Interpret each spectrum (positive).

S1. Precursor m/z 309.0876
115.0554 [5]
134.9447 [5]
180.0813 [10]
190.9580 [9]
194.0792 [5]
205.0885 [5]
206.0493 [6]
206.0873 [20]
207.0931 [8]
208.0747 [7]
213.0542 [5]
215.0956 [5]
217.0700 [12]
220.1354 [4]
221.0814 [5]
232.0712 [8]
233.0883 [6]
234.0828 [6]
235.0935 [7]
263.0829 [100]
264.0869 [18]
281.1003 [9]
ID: Ion formula probably C17H13N2O4+. Eluted at 2.9 min.
Peaks:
- m/z 180.0813 C13H10N+
- m/z 213.0542 C13H9O3+ (C4H4N2O lost)
- m/z 263.0829 C16H11N2O2+ (CH2O2 lost)
Structure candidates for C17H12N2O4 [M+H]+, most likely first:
- Flazin, O=C(O)c1cc2c([nH]c3ccccc32)c(-c2ccc(CO)o2)n1: 0.47
- O=C(O)CN1C(=O)c2ccccc2N2C(=O)c3ccccc3C12: 0.04
- something else: 0.49

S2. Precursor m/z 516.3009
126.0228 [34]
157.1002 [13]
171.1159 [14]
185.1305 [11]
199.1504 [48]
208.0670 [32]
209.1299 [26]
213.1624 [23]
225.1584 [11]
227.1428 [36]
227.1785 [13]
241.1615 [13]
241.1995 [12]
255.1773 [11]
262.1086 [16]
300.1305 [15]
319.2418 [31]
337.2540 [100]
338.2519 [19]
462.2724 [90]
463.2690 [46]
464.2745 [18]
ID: [M+H]+ of C26H45NO7S; probably Taurocholic acid, CC(CCC(=O)NCCS(=O)(=O)O)C1CCC2C3C(O)CC4CC(O)CCC4(C)C3CC(O)C12C or a near isomer. Eluted at 3.4 min.

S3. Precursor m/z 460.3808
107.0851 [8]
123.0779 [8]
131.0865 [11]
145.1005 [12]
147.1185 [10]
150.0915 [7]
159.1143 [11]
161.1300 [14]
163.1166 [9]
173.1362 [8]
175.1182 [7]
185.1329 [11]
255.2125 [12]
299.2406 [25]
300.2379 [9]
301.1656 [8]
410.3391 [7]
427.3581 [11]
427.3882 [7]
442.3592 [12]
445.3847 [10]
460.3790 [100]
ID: By mass alone: 145.1005 C11H13+, 131.0865 C10H11+, 107.0851 C8H11+. Eluted at 4.1 min.

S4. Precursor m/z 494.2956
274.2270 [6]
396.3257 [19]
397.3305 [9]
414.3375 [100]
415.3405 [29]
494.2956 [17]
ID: Ion C27H44NO5S+, likely [M+H]+ of C27H43NO5S; structure open. Eluted at 3.3 min.
Peaks:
- m/z 396.3257 C27H42NO+ (H2O4S lost)
- m/z 414.3375 C27H44NO2+ (SO3 lost)
- m/z 494.2956 C27H44NO5S+ (precursor)

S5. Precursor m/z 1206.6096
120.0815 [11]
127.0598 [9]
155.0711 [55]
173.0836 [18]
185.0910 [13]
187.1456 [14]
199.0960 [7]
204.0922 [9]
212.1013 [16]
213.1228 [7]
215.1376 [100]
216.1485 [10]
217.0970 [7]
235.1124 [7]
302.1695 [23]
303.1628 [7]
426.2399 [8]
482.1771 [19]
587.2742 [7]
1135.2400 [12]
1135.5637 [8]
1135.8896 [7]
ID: By mass alone: 155.0711 C8H11O3+, 120.0815 C8H10N+. Eluted at 4.3 min.

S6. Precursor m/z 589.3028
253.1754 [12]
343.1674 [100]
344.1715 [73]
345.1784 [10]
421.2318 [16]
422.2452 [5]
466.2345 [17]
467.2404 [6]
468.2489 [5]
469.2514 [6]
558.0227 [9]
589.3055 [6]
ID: Tentatively C=CC1=C(C)C(CC2=NC(=Cc3[nH]c(CC4NC(=O)C(C)=C4CC)c(C)c3CCC(=O)O)C(CCC(=O)O)=C2C)NC1=O (C33H40N4O6, [M+H]+). Class: Tetrapyrroles and derivatives. Eluted at 2.9 min.
Peaks:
- m/z 253.1754 C10H25N2O5+
- m/z 343.1674 C19H23N2O4+
- m/z 344.1715 C14H24N4O6+•
- m/z 345.1784 C14H25N4O6+
- m/z 421.2318 C22H33N2O6+
- m/z 422.2452 C25H32N3O3+
- m/z 466.2345 C26H32N3O5+
- m/z 468.2489 C26H34N3O5+
- m/z 469.2514 C30H33N2O3+
- m/z 589.3055 C33H41N4O6+ (precursor)
Structure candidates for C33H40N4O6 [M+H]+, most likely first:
- C=CC1=C(C)C(CC2=NC(=Cc3[nH]c(CC4NC(=O)C(C)=C4CC)c(C)c3CCC(=O)O)C(CCC(=O)O)=C2C)NC1=O: 0.52
- something else: 0.48

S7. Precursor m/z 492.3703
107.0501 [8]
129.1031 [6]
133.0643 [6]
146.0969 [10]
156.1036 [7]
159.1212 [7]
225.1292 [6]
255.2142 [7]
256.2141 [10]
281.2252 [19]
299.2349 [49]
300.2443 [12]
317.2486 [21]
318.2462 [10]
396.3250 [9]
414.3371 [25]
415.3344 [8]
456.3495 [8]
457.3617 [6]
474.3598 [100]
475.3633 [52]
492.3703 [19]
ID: Ion formula probably C29H50NO5+. Eluted at 3.1 min.
Peaks:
- m/z 107.0501 C7H7O+
- m/z 133.0643 C9H9O+
- m/z 146.0969 C10H12N+
- m/z 300.2443 C21H32O+•
- m/z 317.2486 C21H33O2+
- m/z 396.3250 C27H42NO+ (C2H8O4 lost)
- m/z 414.3371 C27H44NO2+ (C2H6O3 lost)
- m/z 456.3495 C29H46NO3+ (2 H2O lost)
- m/z 474.3598 C29H48NO4+ (H2O lost)
- m/z 492.3703 C29H50NO5+ (precursor)

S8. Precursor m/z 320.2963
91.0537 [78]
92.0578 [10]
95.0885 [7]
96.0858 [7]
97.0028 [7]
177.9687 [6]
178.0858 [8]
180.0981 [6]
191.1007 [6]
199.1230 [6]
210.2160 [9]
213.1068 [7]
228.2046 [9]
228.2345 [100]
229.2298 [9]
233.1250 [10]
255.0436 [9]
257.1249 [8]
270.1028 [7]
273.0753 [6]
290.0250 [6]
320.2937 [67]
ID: Ion formula probably C21H38NO+. Eluted at 3.9 min.

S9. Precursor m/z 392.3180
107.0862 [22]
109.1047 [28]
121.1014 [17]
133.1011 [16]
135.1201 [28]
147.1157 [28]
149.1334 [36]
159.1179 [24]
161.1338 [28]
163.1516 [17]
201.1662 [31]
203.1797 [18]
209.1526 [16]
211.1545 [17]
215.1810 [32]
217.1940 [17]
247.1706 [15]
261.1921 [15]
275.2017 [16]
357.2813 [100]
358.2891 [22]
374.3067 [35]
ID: Losses from the precursor: H2O to 374.3067, H2O + NH3 to 357.2813. Ranked ion formulas (unconfirmed): C24H42NO3+ (score 0.89, explains 57%). If right, neutral C24H41NO3, [M+H]+. Under C24H42NO3+: main product ions: 374.3067 C24H40NO2+, 357.2813 C24H37O2+, 275.2017 C18H27O2+, 247.1706 C16H23O2+, 215.1810 C16H23+, 203.1797 C15H23+, 159.1179 C12H15+, 149.1334 C11H17+, 133.1011 C10H13+, 121.1014 C9H13+, 107.0862 C8H11+. Eluted at 4.1 min.

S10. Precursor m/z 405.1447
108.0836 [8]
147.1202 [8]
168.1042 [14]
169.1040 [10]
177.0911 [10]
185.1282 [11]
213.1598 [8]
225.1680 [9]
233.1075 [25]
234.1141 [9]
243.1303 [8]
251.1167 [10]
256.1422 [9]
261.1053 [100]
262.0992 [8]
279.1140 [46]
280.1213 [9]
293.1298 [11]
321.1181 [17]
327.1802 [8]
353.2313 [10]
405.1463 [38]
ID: No annotation. Eluted at 3.4 min.

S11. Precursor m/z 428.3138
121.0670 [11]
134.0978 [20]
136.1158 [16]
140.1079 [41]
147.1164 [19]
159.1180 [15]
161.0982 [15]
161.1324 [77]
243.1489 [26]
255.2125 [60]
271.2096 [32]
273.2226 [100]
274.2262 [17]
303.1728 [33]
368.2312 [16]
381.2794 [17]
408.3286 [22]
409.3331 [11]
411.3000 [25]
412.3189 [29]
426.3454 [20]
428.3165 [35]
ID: By mass alone: 161.1324 C12H17+, 159.1180 C12H15+, 147.1164 C11H15+, 140.1079 C8H14NO+. Eluted at 4.2 min.

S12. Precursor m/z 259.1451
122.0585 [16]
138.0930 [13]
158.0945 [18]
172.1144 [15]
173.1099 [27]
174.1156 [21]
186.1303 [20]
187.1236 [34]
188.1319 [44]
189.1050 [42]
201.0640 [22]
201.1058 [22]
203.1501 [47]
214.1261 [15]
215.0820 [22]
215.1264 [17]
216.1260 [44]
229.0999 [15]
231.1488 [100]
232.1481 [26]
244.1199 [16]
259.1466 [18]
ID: Ion formula probably C15H19N2O2+. This scan alone may not settle the call. Eluted at 3.7 min.

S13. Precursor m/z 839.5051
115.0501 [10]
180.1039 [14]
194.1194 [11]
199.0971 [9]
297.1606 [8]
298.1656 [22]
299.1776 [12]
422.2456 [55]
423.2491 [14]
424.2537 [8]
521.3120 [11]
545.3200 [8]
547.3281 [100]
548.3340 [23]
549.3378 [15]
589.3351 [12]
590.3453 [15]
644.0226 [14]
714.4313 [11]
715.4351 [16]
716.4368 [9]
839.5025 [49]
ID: By mass alone: 115.0501 C4H7N2O2+. Eluted at 4.1 min.

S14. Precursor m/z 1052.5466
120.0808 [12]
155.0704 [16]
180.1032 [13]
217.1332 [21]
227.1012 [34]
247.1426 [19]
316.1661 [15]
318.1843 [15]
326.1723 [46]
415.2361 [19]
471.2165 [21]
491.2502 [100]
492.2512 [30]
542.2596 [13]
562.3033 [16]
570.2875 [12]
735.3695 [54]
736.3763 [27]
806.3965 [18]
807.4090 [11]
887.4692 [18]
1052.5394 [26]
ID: Tentatively CC(NC(=O)C(NC(=O)C(N)Cc1ccccc1)C(C)C)C(=O)N1CCCC1C(=O)NC(Cc1ccccc1)C(=O)N1CCCC1C(=O)NC(CCC(=O)O)C(=O)NC(C(=O)NC(Cc1ccccc1)C(=O)O)C(C)C or a related isomer (C55H73N9O12, [M+H]+). Class: Carboxylic acids and derivatives. Eluted at 3.4 min.
Peaks:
- m/z 120.0808 C8H10N+
- m/z 155.0704 C8H11O3+
- m/z 180.1032 C10H14NO2+
- m/z 217.1332 C13H17N2O+
- m/z 247.1426 C10H15N8+
- m/z 316.1661 C17H22N3O3+
- m/z 1052.5394 C55H74N9O12+ (precursor)
Structure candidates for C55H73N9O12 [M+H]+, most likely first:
- CC(NC(=O)C(NC(=O)C(N)Cc1ccccc1)C(C)C)C(=O)N1CCCC1C(=O)NC(Cc1ccccc1)C(=O)N1CCCC1C(=O)NC(CCC(=O)O)C(=O)NC(C(=O)NC(Cc1ccccc1)C(=O)O)C(C)C: 0.62
- something else: 0.38

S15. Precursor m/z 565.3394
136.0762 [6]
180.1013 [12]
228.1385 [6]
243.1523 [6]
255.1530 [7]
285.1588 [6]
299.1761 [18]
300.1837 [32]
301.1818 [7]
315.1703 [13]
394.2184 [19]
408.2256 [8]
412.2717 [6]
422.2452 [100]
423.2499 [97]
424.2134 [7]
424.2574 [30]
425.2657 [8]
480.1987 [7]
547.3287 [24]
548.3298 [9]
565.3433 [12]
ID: Losses from the precursor: H2O to 547.3287. By mass alone: 136.0762 C8H10NO+. Eluted at 3.4 min.

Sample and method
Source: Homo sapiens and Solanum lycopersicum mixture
Acquired on: maXis
Preparation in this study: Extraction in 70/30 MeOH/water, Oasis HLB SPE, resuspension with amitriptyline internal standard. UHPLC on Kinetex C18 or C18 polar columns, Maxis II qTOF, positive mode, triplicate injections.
Extract: 70/30 methanol/water, SPE Oasis HLB
Serum percent: 0
Material: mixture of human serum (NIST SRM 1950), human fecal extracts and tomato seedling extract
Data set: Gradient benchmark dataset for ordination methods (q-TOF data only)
